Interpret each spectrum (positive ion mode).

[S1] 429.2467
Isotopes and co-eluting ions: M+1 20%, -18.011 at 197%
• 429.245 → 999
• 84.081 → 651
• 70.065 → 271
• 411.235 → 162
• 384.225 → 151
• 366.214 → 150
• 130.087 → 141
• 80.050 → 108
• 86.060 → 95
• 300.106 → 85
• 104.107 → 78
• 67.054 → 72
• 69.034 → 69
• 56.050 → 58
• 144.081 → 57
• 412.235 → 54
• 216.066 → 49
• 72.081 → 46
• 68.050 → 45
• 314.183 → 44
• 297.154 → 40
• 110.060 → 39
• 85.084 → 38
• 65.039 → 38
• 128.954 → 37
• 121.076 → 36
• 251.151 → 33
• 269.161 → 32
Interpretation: [M+H]+ of C18H32N6O6; best candidate, uncertain: Glucosepane, NC(CCCCN1CC(O)C(O)CC2NC(=NCCCC(N)C(=O)O)N=C21)C(=O)O. Retention 1253 s. CE 53.
Candidates for C18H32N6O6 [M+H]+, with the chance of each: Glucosepane, NC(CCCCN1CC(O)C(O)CC2NC(=NCCCC(N)C(=O)O)N=C21)C(=O)O: 55%; not listed: 45%

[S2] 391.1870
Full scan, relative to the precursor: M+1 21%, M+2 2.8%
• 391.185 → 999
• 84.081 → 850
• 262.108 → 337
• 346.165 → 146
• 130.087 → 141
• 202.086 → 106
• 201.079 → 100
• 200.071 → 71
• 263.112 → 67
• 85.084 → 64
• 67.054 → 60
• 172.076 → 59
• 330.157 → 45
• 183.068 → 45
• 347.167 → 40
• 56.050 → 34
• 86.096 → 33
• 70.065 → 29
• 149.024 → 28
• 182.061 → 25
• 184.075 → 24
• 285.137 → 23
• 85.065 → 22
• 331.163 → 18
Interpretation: Tentative formulas, best first: C20H27N2O6+, score 0.78. The first would be C20H26N2O6 as [M+H]+. If C20H27N2O6+: main product ions: 262.108 C14H16NO4+, 84.081 C5H10N+. Losses from the precursor: CH3NO to 346.165. Retention 1256 s. CE 53.

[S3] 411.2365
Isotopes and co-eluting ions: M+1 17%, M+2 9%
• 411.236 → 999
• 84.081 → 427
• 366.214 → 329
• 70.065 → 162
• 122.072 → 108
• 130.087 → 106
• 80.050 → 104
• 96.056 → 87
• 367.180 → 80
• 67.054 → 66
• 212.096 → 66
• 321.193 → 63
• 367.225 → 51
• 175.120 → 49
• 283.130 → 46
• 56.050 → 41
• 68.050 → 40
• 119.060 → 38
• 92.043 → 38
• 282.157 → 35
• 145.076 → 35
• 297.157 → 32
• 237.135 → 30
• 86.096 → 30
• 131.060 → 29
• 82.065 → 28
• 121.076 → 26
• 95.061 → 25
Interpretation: Tentative composition C18H31N6O5+. Another ion of the same compound would help confirm this. Retention 1257 s. CE 53.

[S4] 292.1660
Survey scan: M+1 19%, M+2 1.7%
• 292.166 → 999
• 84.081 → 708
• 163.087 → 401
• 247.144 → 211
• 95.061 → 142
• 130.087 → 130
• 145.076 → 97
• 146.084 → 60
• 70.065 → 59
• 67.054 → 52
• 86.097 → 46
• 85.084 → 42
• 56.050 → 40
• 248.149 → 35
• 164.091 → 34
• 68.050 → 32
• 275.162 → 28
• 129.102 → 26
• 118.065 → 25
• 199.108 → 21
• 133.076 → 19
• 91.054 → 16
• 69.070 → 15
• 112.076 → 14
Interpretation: Tentative composition C15H22N3O3+. Retention 1259 s. CE 53.

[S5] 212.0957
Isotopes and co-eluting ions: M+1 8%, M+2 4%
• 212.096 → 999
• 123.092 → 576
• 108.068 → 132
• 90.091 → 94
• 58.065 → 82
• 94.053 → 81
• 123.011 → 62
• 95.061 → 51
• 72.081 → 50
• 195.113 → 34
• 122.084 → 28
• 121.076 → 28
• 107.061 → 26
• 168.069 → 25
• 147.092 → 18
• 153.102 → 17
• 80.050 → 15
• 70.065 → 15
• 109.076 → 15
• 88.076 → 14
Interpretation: Tentative composition C7H18NO4S+. This spectrum alone may not be enough to confirm it. Retention 1259 s. CE 53.

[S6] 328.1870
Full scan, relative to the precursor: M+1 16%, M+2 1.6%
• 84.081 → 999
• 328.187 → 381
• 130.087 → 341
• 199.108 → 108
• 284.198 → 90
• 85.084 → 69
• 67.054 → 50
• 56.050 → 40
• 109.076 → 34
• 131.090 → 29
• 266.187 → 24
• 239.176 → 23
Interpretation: Tentative composition C15H26N3O5+. Retention 1260 s. CE 53.

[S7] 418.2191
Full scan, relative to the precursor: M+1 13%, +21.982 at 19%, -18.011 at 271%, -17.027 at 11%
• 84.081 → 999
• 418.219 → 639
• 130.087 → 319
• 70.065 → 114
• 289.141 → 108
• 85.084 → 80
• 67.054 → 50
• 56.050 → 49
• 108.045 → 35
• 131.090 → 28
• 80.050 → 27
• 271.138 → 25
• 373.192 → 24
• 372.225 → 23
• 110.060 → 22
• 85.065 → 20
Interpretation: Tentative formulas, best first: C18H32N3O8+, score 0.60. The first would be C18H31N3O8 as [M+H]+. Fragments with one fitting formula: 130.087 C6H12NO2+, 84.081 C5H10N+, 70.065 C4H8N+. Possible markers: 84.081 (lysine or pipecolate immonium). Retention 1261 s. CE 53.

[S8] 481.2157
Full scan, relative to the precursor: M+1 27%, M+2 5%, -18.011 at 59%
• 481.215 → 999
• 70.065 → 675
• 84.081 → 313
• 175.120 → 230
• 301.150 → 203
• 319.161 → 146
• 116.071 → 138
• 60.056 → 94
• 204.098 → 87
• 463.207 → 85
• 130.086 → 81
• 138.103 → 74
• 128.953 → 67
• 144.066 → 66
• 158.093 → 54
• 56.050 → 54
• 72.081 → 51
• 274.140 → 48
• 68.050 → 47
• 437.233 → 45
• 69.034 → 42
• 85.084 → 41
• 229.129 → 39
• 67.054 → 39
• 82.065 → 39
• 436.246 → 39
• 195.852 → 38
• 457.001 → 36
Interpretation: Tentative formulas, best first: C18H33N4O11+, score 0.20. Losses from the precursor: C6H10O5 to 319.161. Fragments with one fitting formula: 138.103 C7H12N3+, 130.086 C6H12NO2+, 116.071 C5H10NO2+, 84.081 C5H10N+, 70.065 C4H8N+. Possible markers: 84.081 (lysine or pipecolate immonium), 70.065 (proline immonium). Retention 1261 s. CE 53.

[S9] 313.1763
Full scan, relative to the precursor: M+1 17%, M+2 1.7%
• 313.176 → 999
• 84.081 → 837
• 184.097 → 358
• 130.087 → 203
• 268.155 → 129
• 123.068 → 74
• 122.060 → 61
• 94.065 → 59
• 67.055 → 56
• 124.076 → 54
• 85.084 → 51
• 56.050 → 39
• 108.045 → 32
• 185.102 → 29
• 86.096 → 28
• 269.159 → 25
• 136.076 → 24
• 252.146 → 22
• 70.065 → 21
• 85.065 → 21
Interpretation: Main product ions: 184.097 C9H14NO3+, 84.081 C5H10N+. Tentative composition C15H25N2O5+. Retention 1264 s. CE 53.

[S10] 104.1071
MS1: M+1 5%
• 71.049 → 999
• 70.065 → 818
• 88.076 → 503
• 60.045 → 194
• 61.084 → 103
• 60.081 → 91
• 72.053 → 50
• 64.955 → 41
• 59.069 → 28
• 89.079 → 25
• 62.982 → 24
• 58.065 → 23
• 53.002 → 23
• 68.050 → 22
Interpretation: Assigned ions: 88.076 C4H10NO+, 70.065 C4H8N+. The ion is C5H14NO+. Retention 1266 s. CE 53.

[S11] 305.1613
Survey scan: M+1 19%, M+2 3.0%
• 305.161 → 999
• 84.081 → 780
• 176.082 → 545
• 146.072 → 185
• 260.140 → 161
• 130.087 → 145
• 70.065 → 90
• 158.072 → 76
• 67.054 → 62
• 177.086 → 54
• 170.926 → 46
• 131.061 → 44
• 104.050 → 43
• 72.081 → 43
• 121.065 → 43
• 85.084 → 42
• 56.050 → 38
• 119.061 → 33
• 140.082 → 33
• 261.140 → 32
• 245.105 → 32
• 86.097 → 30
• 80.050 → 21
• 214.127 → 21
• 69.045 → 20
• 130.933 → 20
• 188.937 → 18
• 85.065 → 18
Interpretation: Tentative composition C15H21N4O3+. Retention 1267 s. CE 53.

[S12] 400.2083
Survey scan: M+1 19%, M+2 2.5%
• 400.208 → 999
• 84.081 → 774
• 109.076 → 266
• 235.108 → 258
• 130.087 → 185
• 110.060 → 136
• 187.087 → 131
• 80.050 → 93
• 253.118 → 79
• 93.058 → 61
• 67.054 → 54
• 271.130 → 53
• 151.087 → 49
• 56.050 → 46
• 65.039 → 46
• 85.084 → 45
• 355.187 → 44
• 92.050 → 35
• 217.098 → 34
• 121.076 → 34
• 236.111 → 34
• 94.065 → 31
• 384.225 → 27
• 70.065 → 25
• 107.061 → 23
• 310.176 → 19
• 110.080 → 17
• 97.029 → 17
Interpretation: Tentative formulas, best first: C18H30N3O7+, score 0.85. The first would be C18H29N3O7 as [M+H]+. Fragments with one fitting formula: 130.087 C6H12NO2+, 110.060 C6H8NO+, 109.076 C6H9N2+, 84.081 C5H10N+, 80.050 C5H6N+. Possible markers: 84.081 (lysine or pipecolate immonium). Retention 1268 s. CE 53.

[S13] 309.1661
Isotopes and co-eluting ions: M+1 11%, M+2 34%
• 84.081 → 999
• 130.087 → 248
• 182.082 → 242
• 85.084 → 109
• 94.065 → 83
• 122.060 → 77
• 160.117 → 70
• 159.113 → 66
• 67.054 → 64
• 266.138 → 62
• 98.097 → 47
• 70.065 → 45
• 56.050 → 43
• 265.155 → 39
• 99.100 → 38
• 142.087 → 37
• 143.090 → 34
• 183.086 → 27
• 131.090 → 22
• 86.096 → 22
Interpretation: Fragments: 182.082 C9H12NO3+, 130.087 C6H12NO2+, 84.081 C5H10N+. Likely formula C12H24N2O7 ([M+H]+, ion C12H25N2O7+). Retention 1268 s. CE 53.
Candidates for C12H24N2O7 [M+H]+, with the chance of each: fructosyl-lysine, NC(CCCCNCC(=O)C(O)C(O)C(O)CO)C(=O)O: 46%; NCCCCC(NCC1(O)OCC(O)C(O)C1O)C(=O)O: 6%; NC(CCCCNC1OC(CO)C(O)C(O)C1O)C(=O)O: 4%; NC(CCCCNCC1(O)OCC(O)C(O)C1O)C(=O)O: 3%; e-Fructoselysine, NC(CCCCNCC1(O)OC(CO)C(O)C1O)C(=O)O: 3%; not listed: 38%

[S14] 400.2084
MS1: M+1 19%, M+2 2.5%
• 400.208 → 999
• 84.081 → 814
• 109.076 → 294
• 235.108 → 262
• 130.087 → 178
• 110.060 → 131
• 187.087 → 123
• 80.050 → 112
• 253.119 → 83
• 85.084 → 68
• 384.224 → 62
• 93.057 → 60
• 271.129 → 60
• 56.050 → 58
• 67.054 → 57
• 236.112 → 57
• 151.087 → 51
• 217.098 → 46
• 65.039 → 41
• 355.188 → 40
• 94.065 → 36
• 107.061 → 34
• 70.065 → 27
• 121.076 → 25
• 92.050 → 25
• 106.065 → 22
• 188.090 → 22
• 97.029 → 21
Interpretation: Tentative formulas, best first: C18H30N3O7+, score 0.73. The first would be C18H29N3O7 as [M+H]+. If C18H30N3O7+: main product ions: 235.108 C12H15N2O3+, 130.087 C6H12NO2+, 109.076 C6H9N2+, 84.081 C5H10N+. Retention 1268 s. CE 53.

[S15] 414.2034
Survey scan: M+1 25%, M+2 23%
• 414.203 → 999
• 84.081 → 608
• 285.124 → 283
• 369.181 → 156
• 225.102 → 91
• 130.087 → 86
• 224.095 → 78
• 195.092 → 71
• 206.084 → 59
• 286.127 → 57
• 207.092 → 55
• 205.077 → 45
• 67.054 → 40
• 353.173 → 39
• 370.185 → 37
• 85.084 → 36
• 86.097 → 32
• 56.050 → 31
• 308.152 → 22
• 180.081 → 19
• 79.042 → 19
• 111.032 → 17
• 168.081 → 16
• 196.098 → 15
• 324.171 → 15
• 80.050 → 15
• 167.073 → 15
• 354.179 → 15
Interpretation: Tentative composition C22H28N3O5+. Retention 1268 s. CE 53.

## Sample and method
Source given for the study: Mus musculus
Mass spectrometer: Thermo Q Exactive Orbitrap
Sample: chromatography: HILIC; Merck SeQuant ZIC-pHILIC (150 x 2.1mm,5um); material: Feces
Data set: Human to mouse microbiota transfer model demonstrates disease-modifying effects of the short-chain fatty acid biotherapy modified microbiota
